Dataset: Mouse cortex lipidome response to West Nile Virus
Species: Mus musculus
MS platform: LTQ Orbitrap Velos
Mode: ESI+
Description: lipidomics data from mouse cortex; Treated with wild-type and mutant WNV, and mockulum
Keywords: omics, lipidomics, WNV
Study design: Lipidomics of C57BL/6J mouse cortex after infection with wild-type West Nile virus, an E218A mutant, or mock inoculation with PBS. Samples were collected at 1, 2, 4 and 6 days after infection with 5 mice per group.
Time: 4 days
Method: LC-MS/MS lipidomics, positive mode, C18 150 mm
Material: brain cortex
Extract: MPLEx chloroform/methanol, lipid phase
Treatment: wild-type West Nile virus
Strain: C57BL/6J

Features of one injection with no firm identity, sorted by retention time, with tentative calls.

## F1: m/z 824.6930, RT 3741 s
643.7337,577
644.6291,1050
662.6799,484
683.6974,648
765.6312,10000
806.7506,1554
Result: Best ion formula, uncertain: C49H94NO8+.

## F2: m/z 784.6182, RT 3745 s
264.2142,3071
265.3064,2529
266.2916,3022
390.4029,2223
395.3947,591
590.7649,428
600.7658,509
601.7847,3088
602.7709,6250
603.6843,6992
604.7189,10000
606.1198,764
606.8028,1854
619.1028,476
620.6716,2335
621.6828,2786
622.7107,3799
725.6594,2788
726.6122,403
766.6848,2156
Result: Best ion formula, uncertain: C45H87NO7P+. Some main peaks are unassigned, so the spectrum may be mixed.

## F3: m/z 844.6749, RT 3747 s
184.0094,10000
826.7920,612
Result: Best ion formula, uncertain: C48H95NO8P+. This scan alone may not settle the call.

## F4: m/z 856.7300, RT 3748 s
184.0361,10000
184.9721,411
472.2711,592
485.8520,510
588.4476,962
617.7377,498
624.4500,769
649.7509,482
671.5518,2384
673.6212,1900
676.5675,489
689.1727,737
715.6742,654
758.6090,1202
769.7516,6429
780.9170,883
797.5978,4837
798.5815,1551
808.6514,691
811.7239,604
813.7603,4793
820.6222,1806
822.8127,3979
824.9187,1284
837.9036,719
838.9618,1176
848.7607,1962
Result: Best ion formula, uncertain: C54H98NO6+. This scan alone may not settle the call.

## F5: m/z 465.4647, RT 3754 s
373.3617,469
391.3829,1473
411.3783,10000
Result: Best ion formula, uncertain: C31H61O2+. Another ion of the same compound would help confirm this. Some main peaks are unassigned, so the spectrum may be mixed.

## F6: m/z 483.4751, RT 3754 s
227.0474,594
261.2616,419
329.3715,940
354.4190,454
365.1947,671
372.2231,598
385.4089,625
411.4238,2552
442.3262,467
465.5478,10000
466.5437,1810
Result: Best ion formula, uncertain: C31H63O3+. This scan alone may not settle the call.

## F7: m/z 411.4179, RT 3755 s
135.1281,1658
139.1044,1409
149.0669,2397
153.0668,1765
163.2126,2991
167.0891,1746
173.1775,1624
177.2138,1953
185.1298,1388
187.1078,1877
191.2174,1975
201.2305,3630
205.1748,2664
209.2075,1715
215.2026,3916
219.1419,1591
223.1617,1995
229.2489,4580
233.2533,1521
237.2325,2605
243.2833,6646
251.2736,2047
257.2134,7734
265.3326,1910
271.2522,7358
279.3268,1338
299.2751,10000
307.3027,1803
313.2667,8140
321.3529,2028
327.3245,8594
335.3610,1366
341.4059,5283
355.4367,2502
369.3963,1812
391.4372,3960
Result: Best ion formula, uncertain: C27H55O2+. This scan alone may not settle the call. Some main peaks are unassigned, so the spectrum may be mixed.

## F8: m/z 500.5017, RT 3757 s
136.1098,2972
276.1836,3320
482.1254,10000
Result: Best ion formula, uncertain: C31H66NO3+. Another ion of the same compound would help confirm this.

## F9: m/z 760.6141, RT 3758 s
183.9753,2075
365.2635,444
367.3139,416
368.2949,1078 = C25H38NO+
369.3083,1010
370.2865,639
390.2442,1681
391.2389,2379 = C23H36O3P+
392.2494,3445
393.2578,3618
394.2646,1989
421.2905,600
619.6221,10000
742.6123,2231 = C43H85NO6P+
Result: Ion C43H87NO7P+, likely [M+H]+ of C43H86NO7P; structure open. This scan alone may not settle the call.

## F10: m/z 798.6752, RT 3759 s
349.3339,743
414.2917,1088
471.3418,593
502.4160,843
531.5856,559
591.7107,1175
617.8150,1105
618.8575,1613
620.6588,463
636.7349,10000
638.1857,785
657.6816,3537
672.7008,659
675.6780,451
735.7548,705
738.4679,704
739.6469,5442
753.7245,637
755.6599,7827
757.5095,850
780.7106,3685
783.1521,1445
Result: Best ion formula, uncertain: C47H92NO8+. This scan alone may not settle the call.

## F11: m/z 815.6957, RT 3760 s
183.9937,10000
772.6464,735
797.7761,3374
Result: Best ion formula, uncertain: C47H96N2O6P+.

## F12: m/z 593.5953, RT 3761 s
309.3259,2871 = C20H41N2+
310.3098,10000 = C20H40NO+
327.3362,4695 = C20H43N2O+
Result: Likely CCCCCCCCCCCCCCCCCC(=O)NCCNC(=O)CCCCCCCCCCCCCCCCC or a close isomer (C38H76N2O2, [M+H]+).
Candidates for C38H76N2O2 [M+H]+, with the chance of each: CCCCCCCCCCCCCCCCCC(=O)NCCNC(=O)CCCCCCCCCCCCCCCCC, p=0.75 | other, p=0.25

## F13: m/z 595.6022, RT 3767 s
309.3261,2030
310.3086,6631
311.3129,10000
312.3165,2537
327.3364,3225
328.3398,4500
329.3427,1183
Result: Best ion formula, uncertain: C38H77N2O2+. What was isolated is the M+2 isotope of that ion.

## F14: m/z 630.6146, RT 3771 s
264.2686,10000 = C18H34N+
265.2720,1256
630.6190,1434 = C42H80NO2+ precursor
Result: Ion C42H80NO2+, likely [M+H-H2O]+ of C42H81NO3; structure open. Class: Sphingolipids.

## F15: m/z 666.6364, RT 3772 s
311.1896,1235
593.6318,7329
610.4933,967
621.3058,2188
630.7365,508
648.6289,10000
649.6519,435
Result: Probably Cer 42:1;O3, C42H83NO4, as [M+H]+.
